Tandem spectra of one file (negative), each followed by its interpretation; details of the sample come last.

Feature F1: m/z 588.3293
[305.249, 100] <C20H33O2->|[530.322, 10]|[304.236, 7]|
[303.233, 6] <C20H31O2->|[242.081, 4] <C7H17NO6P->
Result: Best ion formula, uncertain: C29H51NO9P-. Another ion of the same compound would help confirm this. Observed at 164 s. Collision energy 27.5.

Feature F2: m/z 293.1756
[236.105, 100] <C13H16O4-•>|[221.156, 89] <C14H21O2- (loss of C3H4O2)>|[193.160, 66] <C13H21O->|
[91.976, 59]|[293.178, 44] <precursor>|[249.186, 32] <C16H25O2- (loss of CO2)>|
[220.148, 24] <C14H20O2-•>|[208.208, 13]|[128.907, 13]
Result: Likely CC(C)(C)C1=CC(O)(CCC(=O)O)C=C(C(C)(C)C)C1=O or a close isomer (C17H26O4, [M-H]-). Class: Prenol lipids. Observed at 556 s. Collision energy 27.5.
Possible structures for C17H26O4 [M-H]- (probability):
  CC(C)(C)C1=CC(O)(CCC(=O)O)C=C(C(C)(C)C)C1=O (0.42)
  other (0.58)

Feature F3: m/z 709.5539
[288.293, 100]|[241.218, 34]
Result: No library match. Tentative formulas, best first: C37H78N2O8P- (score 0.10, explains 76%). Observed at 606 s. Collision energy 27.5.

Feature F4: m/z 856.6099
[796.643, 100]|[168.044, 56] <C4H11NO4P->|[305.249, 39] <C20H33O2->|
[283.264, 21] <C18H35O2->|[78.959, 18] <O3P->|[91.977, 16]|
[796.495, 6]|[795.642, 5]|[640.161, 4]
Result: Best ion formula, uncertain: C47H87NO10P-. Class: Glycerophospholipids. The spectrum may be mixed. Observed at 799 s. Collision energy 27.5.

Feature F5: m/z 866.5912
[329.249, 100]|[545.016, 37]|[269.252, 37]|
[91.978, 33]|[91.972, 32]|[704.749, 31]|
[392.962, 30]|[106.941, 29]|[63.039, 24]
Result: Best ion formula, uncertain: C48H85NO10P-. Some main peaks are unassigned, so the spectrum may be mixed. Observed at 621 s. Collision energy 27.5.

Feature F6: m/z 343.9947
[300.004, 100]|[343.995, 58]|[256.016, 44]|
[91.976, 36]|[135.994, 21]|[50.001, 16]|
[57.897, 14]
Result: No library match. Tentative formulas, best first: C8H12NO10P2- (score 0.65, explains 89%). Top candidate: [M-H]- of C8H13NO10P2. Assuming C8H12NO10P2-: assigned ions: 300.004 C7H12NO8P2-, 256.016 C6H12NO6P2-. Neutral losses: CO2 to 300.004. Observed at 435 s. Collision energy 27.5.

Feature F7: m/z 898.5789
[112.987, 100] <C2H2NaO4->|[91.979, 30]|[91.972, 20]|
[834.231, 14]|[565.088, 13]|[87.010, 13] <C3H3O3->|
[333.876, 13]|[170.153, 12]|[335.376, 11]
Result: Best ion formula, uncertain: C46H86NNaO12P-. Another ion of the same compound would help confirm this. Observed at 714 s. Collision energy 27.5.

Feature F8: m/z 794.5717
[331.264, 100] <C22H35O2->|[305.249, 64] <C20H33O2->|[255.234, 45] <C16H31O2->|
[281.250, 34] <C18H33O2->|[91.973, 14]|[303.233, 9] <C20H31O2->|
[168.044, 8] <C4H11NO4P->|[283.265, 6] <C18H35O2->|[224.071, 5]|
[252.149, 5]|[324.265, 4]
Result: C45H81NO8P-; most likely C45H82NO8P as [M-H]-. No structure assigned. Class: Glycerophospholipids. Observed at 616 s. Collision energy 27.5.
Possible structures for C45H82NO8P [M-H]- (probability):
  PE-NMe2(16:0/22:4(7Z,10Z,13Z,16Z)), CCCCCC=CCC=CCC=CCC=CCCCCCC(=O)OC(COC(=O)CCCCCCCCCCCCCCC)COP(=O)(O)OCCN(C)C (0.18)
  PE-NMe2(18:1(9Z)/20:3(8Z,11Z,14Z)), CCCCCC=CCC=CCC=CCCCCCCC(=O)OC(COC(=O)CCCCCCCC=CCCCCCCCC)COP(=O)(O)OCCN(C)C (0.07)
  PE-NMe2(20:3(8Z,11Z,14Z)/18:1(9Z)), CCCCCC=CCC=CCC=CCCCCCCC(=O)OCC(COP(=O)(O)OCCN(C)C)OC(=O)CCCCCCCC=CCCCCCCCC (0.06)
  PE-NMe2(22:4(7Z,10Z,13Z,16Z)/16:0), CCCCCC=CCC=CCC=CCC=CCCCCCC(=O)OCC(COP(=O)(O)OCCN(C)C)OC(=O)CCCCCCCCCCCCCCC (0.05)
  other (0.64)

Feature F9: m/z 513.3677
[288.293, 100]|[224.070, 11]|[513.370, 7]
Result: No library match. Tentative formulas, best first: C24H54N2O7P- (score 0.51, explains 100%). Assuming C24H54N2O7P-: main product ions: 288.293 C17H38NO2-, 224.070 C7H15NO5P-. Observed at 197 s. Collision energy 27.5.

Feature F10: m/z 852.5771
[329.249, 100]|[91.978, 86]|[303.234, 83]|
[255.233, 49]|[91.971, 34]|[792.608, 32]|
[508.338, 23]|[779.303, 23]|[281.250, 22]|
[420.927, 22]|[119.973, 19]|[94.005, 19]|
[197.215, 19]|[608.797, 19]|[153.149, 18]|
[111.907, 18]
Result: Best ion formula, uncertain: C47H83NO10P-. This scan alone may not settle the call. Observed at 620 s. Collision energy 27.5.

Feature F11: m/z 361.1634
[236.106, 100] <C13H16O4-•>|[221.156, 69] <C14H21O2->|[91.974, 42]|
[293.176, 38]|[266.762, 9]|[332.308, 8]|
[117.983, 8]|[112.082, 7]
Result: Best ion formula, uncertain: C18H26NaO6-. Another ion of the same compound would help confirm this. Observed at 621 s. Collision energy 27.5.

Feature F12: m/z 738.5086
[303.233, 100] <C20H31O2->|[227.202, 67] <C14H27O2->|[91.974, 55]|
[91.980, 23]|[589.782, 17]|[575.782, 16]|
[184.839, 13]|[83.973, 11]
Result: C41H73NO8P-; most likely C41H74NO8P as [M-H]-. No structure assigned. Class: Glycerophospholipids. This scan alone may not settle the call. Observed at 444 s. Collision energy 27.5.

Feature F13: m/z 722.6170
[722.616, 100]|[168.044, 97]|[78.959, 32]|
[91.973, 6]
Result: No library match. Tentative formulas, best first: C39H85N3O6P- (score 0.27, explains 75%). Observed at 524 s. Collision energy 27.5.

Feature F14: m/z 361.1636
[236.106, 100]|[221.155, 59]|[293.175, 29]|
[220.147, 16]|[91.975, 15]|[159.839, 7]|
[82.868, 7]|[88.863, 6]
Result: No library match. Tentative formulas, best first: C20H25O6- (score 0.52, explains 80%). Top candidate: [M-H]- of C20H26O6. Observed at 717 s. Collision energy 27.5.

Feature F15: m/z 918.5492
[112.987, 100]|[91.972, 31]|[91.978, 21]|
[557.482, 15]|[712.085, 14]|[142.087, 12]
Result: Best ion formula, uncertain: C48H82NNaO12P-. Another ion of the same compound would help confirm this. Observed at 491 s. Collision energy 27.5.

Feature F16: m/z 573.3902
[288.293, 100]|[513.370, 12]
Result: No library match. Tentative formulas, best first: C33H53N2O6- (score 0.35, explains 100%). Neutral losses: C2H4O2 to 513.370. Observed at 188 s. Collision energy 27.5.

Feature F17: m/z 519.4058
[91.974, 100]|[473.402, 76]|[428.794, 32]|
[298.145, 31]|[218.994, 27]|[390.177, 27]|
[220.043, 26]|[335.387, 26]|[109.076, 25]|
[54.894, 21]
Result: Best ion formula, uncertain: C32H55O5-. This scan alone may not settle the call. Observed at 620 s. Collision energy 27.5.

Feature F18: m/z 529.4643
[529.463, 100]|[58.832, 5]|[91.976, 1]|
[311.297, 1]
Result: Best ion formula, uncertain: C35H61O3-. This scan alone may not settle the call. Observed at 872 s. Collision energy 27.5.

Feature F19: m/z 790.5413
[279.233, 100] <C18H31O2->|[91.977, 99]|[303.234, 84] <C20H31O2->|
[255.235, 60] <C16H31O2->|[253.219, 55] <C16H29O2->|[168.045, 44]|
[327.233, 33]|[472.476, 32] <C29H62NO3->|[280.236, 30]|
[242.055, 30]|[198.952, 27]|[226.969, 26]
Result: C45H77NO8P-; most likely C45H78NO8P as [M-H]-. No structure assigned. Class: Glycerophospholipids. Observed at 491 s. Collision energy 27.5.
Possible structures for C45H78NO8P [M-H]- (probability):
  PE-NMe2(20:4(8Z,11Z,14Z,17Z)/18:2(9Z,12Z)), CCC=CCC=CCC=CCC=CCCCCCCC(=O)OCC(COP(=O)(O)OCCN(C)C)OC(=O)CCCCCCCC=CCC=CCCCCC (0.21)
  PE-NMe2(18:2(9Z,12Z)/20:4(8Z,11Z,14Z,17Z)), CCC=CCC=CCC=CCC=CCCCCCCC(=O)OC(COC(=O)CCCCCCCC=CCC=CCCCCC)COP(=O)(O)OCCN(C)C (0.17)
  PE-NMe2(16:1(9Z)/22:5(7Z,10Z,13Z,16Z,19Z)), CCC=CCC=CCC=CCC=CCC=CCCCCCC(=O)OC(COC(=O)CCCCCCCC=CCCCCCC)COP(=O)(O)OCCN(C)C (0.05)
  PE-NMe2(22:5(7Z,10Z,13Z,16Z,19Z)/16:1(9Z)), CCC=CCC=CCC=CCC=CCC=CCCCCCC(=O)OCC(COP(=O)(O)OCCN(C)C)OC(=O)CCCCCCCC=CCCCCCC (0.04)
  other (0.53)

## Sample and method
MS platform: Thermo Q Exactive Orbitrap
Run type: pooled QC
Sample: material: Blood (plasma); chromatography: Reversed phase; Thermo Acclaim C30 (150 x 2.1mm,3um)
Study: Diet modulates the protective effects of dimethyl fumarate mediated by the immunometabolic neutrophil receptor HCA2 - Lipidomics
